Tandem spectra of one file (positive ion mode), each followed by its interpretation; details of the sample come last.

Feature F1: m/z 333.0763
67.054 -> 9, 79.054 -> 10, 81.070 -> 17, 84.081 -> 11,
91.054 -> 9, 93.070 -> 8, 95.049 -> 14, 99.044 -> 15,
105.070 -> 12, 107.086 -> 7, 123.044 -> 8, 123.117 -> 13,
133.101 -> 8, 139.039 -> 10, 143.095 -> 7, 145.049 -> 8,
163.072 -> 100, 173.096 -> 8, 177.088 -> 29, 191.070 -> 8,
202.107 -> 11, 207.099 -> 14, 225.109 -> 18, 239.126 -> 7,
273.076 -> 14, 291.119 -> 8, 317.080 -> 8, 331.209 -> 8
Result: By mass alone: 123.117 C9H15+, 107.086 C8H11+, 105.070 C8H9+, 93.070 C7H9+, 91.054 C7H7+, 84.081 C5H10N+, 81.070 C6H9+, 79.054 C6H7+, 67.054 C5H7+. No confident formula. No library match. RT 218 s.

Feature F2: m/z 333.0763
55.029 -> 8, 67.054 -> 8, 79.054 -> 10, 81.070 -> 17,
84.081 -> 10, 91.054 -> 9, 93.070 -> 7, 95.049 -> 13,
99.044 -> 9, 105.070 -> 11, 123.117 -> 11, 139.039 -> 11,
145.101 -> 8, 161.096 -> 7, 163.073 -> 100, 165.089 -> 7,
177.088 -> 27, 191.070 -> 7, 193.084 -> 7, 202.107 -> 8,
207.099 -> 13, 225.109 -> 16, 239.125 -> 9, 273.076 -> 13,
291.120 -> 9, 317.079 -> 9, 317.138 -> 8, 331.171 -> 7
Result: Ion formula C20H13O5+; adduct and structure open. A better scan would help confirm this. Some main peaks are unassigned, so the spectrum may be mixed. RT 217 s.

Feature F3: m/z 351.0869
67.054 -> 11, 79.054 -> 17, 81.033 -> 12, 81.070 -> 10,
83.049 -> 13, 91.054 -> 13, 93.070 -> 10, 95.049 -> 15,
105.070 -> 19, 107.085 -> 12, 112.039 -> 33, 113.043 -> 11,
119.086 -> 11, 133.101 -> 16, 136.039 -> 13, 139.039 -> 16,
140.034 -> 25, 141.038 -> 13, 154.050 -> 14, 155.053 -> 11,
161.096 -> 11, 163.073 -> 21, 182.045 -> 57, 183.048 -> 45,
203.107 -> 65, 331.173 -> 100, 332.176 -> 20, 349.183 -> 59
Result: Best ion formula, uncertain: C20H15O6+. A better scan would help confirm this. Some main peaks are unassigned, so the spectrum may be mixed. RT 217 s.

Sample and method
Instrument: Q Exactive
Sample: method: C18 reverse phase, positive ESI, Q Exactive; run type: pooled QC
Study: Chemical and Genetic Fungal Diversity
Repository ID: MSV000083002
